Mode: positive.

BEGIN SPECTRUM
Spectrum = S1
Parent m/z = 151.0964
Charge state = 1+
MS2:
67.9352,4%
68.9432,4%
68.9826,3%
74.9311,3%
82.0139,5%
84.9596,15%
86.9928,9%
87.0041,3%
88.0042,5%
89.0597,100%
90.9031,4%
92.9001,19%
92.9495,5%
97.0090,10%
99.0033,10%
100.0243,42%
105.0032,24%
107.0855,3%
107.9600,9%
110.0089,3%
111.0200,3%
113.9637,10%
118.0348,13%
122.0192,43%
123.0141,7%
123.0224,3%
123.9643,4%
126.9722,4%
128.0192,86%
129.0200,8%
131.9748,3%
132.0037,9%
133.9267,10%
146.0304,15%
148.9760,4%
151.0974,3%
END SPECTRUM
Tentatively Triethylene glycol, OCCOCCOCCO or a related isomer (C6H14O4, [M+H]+). Much of the strong signal is not assigned to this ion. Observed at 8.6 min.

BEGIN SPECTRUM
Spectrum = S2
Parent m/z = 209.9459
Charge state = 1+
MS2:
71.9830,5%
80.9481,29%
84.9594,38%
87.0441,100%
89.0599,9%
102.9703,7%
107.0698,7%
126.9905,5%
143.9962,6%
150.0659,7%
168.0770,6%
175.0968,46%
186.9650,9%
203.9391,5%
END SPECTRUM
Reads as inorganic or metal-containing ion. This scan alone may not settle the call. Estimated probability 0.78. Observed at 8.6 min.

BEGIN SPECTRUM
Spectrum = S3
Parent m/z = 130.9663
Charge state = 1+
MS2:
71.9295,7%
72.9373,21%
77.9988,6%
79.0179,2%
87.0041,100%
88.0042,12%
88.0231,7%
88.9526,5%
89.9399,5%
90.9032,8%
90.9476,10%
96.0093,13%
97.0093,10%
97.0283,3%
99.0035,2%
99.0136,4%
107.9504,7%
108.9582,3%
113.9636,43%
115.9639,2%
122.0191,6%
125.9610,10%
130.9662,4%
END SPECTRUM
Likely iron adduct ion: FeC2H5NO2+. Estimated probability 0.97. Observed at 8.6 min.

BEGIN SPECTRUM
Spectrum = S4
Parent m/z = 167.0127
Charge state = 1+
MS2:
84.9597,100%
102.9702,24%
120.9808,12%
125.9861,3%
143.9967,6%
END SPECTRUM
Reads as inorganic or metal-containing ion. Estimated probability 0.80. Observed at 8.6 min.

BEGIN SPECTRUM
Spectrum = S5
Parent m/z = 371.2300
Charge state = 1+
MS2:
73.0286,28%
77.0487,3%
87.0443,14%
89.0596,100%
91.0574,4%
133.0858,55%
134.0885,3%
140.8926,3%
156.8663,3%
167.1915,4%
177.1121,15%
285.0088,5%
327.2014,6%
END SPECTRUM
Likely Octaethylene glycol, OCCOCCOCCOCCOCCOCCOCCOCCO or a close isomer (C16H34O9, [M+H]+). Estimated probability 0.77. Observed at 8.6 min.
Possible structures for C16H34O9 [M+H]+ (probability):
- Octaethylene glycol, OCCOCCOCCOCCOCCOCCOCCOCCO (0.33)
- none of these (0.67)
Peak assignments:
- 327.2014 = C14H31O8+
- 177.1121 = C8H17O4+
- 133.0858 = C6H13O3+
- 89.0596 = C4H9O2+
- 87.0443 = C4H7O2+
- 73.0286 = C3H5O2+

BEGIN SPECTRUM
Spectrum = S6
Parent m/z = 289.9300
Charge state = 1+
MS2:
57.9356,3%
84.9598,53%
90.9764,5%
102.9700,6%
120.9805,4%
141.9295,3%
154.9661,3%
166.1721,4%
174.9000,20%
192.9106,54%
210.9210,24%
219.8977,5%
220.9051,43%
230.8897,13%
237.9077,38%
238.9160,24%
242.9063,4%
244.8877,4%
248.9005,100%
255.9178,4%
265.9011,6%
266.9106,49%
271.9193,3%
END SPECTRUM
Reads as inorganic or metal-containing ion. Estimated probability 0.80. Observed at 8.6 min.

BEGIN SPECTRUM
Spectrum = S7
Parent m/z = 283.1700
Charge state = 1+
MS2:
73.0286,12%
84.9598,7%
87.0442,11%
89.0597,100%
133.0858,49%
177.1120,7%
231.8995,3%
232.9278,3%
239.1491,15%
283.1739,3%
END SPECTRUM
Small ions: 89.0597 C4H9O2+, 87.0442 C4H7O2+, 73.0286 C3H5O2+. Possible markers: 89.0597 (polyethylene glycol unit). Formula: undetermined. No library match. Observed at 8.7 min.

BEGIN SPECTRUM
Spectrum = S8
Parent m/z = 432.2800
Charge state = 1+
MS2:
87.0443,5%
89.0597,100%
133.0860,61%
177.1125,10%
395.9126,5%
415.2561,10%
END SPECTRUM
Likely Nonaethylene glycol, OCCOCCOCCOCCOCCOCCOCCOCCOCCO (C18H38O10, [M+NH4]+). Class: Organooxygen compounds. Estimated probability 0.88. Observed at 8.7 min.
Possible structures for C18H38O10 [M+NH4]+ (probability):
- Nonaethylene glycol, OCCOCCOCCOCCOCCOCCOCCOCCOCCO (0.88)
- none of these (0.12)
Peak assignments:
- 415.2561 = C18H39O10+
- 177.1125 = C8H17O4+ (piece *CCOCCOCCOCCO)
- 133.0860 = C6H13O3+ (piece *CCOCCOCCO)
- 89.0597 = C4H9O2+ (piece *CCOCCO)
- 87.0443 = C4H7O2+

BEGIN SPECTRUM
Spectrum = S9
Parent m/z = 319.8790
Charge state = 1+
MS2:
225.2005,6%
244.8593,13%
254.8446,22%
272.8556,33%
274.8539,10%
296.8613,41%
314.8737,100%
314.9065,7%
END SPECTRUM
Reads as inorganic or metal-containing ion. Estimated probability 0.80. Observed at 8.7 min.

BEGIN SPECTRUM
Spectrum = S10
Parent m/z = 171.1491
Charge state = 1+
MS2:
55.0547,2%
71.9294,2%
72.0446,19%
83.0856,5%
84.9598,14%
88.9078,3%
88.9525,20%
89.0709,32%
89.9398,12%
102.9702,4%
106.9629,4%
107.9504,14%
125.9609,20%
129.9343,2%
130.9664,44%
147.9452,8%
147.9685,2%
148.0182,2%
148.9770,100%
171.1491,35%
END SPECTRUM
Tentative composition C9H19N2O+. Much of the strong signal is not assigned to this ion. Observed at 8.7 min.

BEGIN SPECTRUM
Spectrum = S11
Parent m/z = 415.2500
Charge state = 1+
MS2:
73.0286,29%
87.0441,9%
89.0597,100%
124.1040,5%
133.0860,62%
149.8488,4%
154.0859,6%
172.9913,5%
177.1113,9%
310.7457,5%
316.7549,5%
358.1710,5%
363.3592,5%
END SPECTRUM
Tentatively Nonaethylene glycol, OCCOCCOCCOCCOCCOCCOCCOCCOCCO (C18H38O10, [M+H]+). This scan alone may not settle the call. Estimated probability 0.65. Observed at 8.7 min.
Possible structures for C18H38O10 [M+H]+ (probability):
- Nonaethylene glycol, OCCOCCOCCOCCOCCOCCOCCOCCOCCO (0.65)
- none of these (0.35)
Peak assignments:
- 177.1113 = C8H17O4+
- 133.0860 = C6H13O3+
- 89.0597 = C4H9O2+
- 87.0441 = C4H7O2+
- 73.0286 = C3H5O2+

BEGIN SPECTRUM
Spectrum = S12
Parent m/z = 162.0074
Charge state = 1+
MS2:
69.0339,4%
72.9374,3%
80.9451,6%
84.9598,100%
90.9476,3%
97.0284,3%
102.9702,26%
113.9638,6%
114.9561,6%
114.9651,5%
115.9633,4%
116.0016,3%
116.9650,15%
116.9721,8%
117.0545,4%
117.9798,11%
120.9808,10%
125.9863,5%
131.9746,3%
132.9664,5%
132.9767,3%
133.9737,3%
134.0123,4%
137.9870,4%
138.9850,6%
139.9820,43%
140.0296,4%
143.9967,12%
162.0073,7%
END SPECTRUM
Reads as inorganic or metal-containing ion. Estimated probability 0.80. Observed at 8.7 min.

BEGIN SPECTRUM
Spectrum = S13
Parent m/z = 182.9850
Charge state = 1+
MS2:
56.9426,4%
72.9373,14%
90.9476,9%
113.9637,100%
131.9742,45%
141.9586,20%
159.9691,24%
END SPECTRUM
Reads as inorganic or metal-containing ion. Estimated probability 0.80. Observed at 8.7 min.

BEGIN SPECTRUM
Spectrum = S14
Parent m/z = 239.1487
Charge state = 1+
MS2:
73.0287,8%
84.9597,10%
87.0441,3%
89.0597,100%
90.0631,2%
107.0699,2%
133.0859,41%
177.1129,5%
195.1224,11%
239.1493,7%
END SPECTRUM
Likely pentaethylene glycol, OCCOCCOCCOCCOCCO or a close isomer (C10H22O6, [M+H]+). Class: Organooxygen compounds. Estimated probability 0.82. Observed at 8.7 min.
Possible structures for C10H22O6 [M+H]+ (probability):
- pentaethylene glycol, OCCOCCOCCOCCOCCO (0.42)
- none of these (0.58)
Peak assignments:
- 239.1493 = C10H23O6+ (precursor)
- 195.1224 = C8H19O5+
- 177.1129 = C8H17O4+
- 133.0859 = C6H13O3+
- 89.0597 = C4H9O2+
- 73.0287 = C3H5O2+

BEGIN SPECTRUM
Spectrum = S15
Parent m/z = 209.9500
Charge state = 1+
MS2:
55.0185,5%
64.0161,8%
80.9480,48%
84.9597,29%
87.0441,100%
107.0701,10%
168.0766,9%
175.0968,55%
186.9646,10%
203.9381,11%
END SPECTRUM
Formula: undetermined. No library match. Observed at 8.7 min.

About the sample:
Source given for the study: environmental samples
Acquired on: Q Exactive
Preparation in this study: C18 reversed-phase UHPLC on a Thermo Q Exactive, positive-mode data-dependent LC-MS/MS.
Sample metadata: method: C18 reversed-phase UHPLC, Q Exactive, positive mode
Study: EMP 500 Metabolomics
Accession: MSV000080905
